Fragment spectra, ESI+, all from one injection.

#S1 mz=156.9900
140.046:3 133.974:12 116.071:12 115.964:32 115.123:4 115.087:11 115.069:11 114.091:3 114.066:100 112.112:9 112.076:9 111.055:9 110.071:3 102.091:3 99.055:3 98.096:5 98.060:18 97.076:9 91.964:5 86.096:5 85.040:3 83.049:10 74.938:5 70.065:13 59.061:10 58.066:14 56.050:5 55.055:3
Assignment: No confident formula. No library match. It comes off at 9.1 min.

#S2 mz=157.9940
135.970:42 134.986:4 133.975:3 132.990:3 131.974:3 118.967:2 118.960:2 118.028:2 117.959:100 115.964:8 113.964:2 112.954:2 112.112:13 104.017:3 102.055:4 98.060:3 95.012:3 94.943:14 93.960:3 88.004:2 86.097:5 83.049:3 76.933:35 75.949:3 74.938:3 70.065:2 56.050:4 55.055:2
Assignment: Likely inorganic or metal-containing ion. It comes off at 11.9 min.

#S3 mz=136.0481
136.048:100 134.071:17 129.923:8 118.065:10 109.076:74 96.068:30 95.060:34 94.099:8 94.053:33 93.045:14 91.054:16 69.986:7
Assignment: No confident formula. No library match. It comes off at 11.4 min.

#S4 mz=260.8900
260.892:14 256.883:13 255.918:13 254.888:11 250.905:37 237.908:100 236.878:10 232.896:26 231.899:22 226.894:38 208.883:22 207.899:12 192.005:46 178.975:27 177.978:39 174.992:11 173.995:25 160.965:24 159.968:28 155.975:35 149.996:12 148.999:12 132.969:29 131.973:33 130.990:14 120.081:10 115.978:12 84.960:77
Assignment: Likely inorganic or metal-containing ion. It comes off at 12.1 min.

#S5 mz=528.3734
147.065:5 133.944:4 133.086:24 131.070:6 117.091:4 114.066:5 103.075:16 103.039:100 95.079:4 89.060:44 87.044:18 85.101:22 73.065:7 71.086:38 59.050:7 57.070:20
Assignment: Tentatively CCCCCCCCCOCCOCCOCCOCCOCCOCCOCCOCC(=O)O (C25H50O10, [M+NH4]+). Likely class: Carboxylic acids and derivatives. It comes off at 5.9 min.
Possible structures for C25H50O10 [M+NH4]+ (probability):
- CCCCCCCCCOCCOCCOCCOCCOCCOCCOCCOCC(=O)O: 0.69
- not listed: 0.31

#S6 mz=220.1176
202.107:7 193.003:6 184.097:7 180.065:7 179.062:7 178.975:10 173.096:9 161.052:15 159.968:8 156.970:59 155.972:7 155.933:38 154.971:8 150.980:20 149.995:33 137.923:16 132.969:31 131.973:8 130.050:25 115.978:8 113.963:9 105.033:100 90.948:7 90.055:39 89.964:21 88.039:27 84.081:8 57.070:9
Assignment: Ion C9H18NO5+, likely [M+H]+ of C9H17NO5; structure open. It comes off at 6.7 min.

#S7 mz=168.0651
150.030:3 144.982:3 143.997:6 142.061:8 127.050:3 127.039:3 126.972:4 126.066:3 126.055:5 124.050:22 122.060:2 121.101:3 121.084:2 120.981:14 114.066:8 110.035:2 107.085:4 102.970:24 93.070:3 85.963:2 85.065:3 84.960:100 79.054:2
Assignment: Reads as calcium adduct ion (CaC2H14N3O3+). It comes off at 6.3 min.

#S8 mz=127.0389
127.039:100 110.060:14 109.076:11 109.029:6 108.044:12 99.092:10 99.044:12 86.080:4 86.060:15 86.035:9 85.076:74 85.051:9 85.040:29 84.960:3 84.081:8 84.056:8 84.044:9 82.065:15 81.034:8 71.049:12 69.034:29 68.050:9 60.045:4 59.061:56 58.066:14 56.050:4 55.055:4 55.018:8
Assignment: Mass differences fit CO to 99.044, CH2O2 to 81.034. Small ions: 109.029 C6H5O2+, 99.044 C5H7O2+, 85.040 C3H5N2O+, 81.034 C5H5O+, 71.049 C4H7O+, 69.034 C4H5O+, 55.055 C4H7+, 55.018 C3H3O+. No confident formula. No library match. It comes off at 11.8 min.

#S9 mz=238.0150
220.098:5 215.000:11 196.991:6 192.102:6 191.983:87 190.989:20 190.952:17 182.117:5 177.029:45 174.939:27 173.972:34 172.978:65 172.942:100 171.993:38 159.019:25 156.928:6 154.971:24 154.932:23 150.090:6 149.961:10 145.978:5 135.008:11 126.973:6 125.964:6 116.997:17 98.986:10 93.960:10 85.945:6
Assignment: Likely inorganic or metal-containing ion. It comes off at 7.4 min.

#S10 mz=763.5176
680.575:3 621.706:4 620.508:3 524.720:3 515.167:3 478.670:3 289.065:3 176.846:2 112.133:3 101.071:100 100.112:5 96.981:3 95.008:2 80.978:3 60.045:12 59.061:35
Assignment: Small ions: 101.071 C4H9N2O+, 100.112 C6H14N+, 60.045 C2H6NO+, 59.061 C2H7N2+. No confident formula. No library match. It comes off at 10.2 min.

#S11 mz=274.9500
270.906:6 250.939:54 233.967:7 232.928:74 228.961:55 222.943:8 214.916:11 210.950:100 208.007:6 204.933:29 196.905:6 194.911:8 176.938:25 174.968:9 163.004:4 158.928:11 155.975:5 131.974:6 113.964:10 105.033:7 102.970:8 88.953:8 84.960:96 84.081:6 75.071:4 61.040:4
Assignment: Likely inorganic or metal-containing ion. It comes off at 12.0 min.

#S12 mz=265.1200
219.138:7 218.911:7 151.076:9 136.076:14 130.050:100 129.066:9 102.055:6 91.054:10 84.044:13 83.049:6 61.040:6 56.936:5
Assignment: Small ions: 151.076 C9H11O2+, 136.076 C8H10NO+, 130.050 C5H8NO3+, 129.066 C5H9N2O2+, 102.055 C4H8NO2+, 91.054 C7H7+, 84.044 C4H6NO+, 83.049 C5H7O+. No confident formula. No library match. It comes off at 7.7 min.

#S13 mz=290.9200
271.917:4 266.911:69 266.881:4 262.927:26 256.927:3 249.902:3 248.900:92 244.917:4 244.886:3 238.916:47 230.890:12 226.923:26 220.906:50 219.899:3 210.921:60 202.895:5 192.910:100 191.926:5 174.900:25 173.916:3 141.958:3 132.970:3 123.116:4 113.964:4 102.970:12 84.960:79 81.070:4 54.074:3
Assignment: Likely inorganic or metal-containing ion. It comes off at 12.0 min.

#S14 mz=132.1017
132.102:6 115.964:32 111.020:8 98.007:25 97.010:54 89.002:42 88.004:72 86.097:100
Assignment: Mass differences fit CH2O2 to 86.097. [M+H]+ of C6H13NO2; a weak lead is Leucine, CC(C)CC(N)C(=O)O or something close to it. Some main peaks are unassigned, so the spectrum may be mixed. It comes off at 11.2 min.

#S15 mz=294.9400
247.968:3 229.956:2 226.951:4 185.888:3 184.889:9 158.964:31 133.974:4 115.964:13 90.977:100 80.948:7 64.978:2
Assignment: Likely inorganic or metal-containing ion. It comes off at 11.8 min.

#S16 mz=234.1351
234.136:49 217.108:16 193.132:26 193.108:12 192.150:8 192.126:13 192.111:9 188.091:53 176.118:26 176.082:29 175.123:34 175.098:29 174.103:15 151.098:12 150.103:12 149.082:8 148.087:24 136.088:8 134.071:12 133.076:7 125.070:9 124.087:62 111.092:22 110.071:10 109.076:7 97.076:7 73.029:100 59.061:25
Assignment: Mass differences fit NH3 to 217.108, C2H2O to 192.126. Best ion formula, uncertain: C11H16N5O+. Another ion of the same compound would help confirm this. It comes off at 11.8 min.

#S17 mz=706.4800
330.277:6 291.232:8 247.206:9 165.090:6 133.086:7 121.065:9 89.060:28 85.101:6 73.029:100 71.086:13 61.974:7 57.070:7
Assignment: Small ions: 133.086 C6H13O3+, 121.065 C8H9O+, 89.060 C4H9O2+, 85.101 C6H13+, 73.029 C3H5O2+, 71.086 C5H11+, 57.070 C4H9+. Commonly read as 89.060 (polyethylene glycol unit), though other structures fit. No confident formula. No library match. It comes off at 7.1 min.

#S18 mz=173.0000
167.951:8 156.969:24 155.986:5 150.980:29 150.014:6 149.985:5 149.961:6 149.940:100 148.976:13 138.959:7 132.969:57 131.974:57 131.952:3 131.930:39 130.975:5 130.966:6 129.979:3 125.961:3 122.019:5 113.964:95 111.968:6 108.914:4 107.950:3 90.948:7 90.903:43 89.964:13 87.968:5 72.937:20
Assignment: Likely inorganic or metal-containing ion. It comes off at 12.2 min.

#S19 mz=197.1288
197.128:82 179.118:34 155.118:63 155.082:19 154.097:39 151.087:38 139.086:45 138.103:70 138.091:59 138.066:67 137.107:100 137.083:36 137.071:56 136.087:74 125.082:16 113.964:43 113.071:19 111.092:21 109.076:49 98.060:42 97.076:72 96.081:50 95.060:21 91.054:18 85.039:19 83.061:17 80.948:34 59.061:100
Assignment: Mass differences fit H2O to 179.118, C2H2O to 155.118, C2H6O to 151.087, C2H4O2 to 137.107. Small ions: 155.118 C8H15N2O+, 138.103 C7H12N3+, 138.091 C8H12NO+, 138.066 C6H8N3O+, 137.107 C8H13N2+, 136.087 C7H10N3+, 97.076 C5H9N2+, 59.061 C2H7N2+. No confident formula. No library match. It comes off at 11.8 min.

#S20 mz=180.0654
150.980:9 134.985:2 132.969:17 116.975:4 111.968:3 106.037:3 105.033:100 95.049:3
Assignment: Mass differences fit C2H5NO2 to 105.033. Best ion formula, uncertain: C9H10NO3+. A better scan would help confirm this. It comes off at 12.4 min.

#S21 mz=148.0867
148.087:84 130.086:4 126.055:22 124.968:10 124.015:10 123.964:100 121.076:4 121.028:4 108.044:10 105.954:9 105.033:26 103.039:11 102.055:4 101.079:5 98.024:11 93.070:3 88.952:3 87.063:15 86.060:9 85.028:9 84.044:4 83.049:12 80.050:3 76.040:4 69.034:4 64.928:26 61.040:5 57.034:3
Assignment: Best ion formula, uncertain: C8H10N3+. Another ion of the same compound would help confirm this. Some main peaks are unassigned, so the spectrum may be mixed. It comes off at 6.3 min.

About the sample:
Sample origin: Homo sapiens
Mass spectrometer: Q Exactive
Preparation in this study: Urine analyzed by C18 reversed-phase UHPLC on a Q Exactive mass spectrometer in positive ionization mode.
Method: C18 RP-UHPLC positive mode, Q Exactive
Material: urine
Clinical group: type 1 diabetes
Title: SEED Grants - - Urine
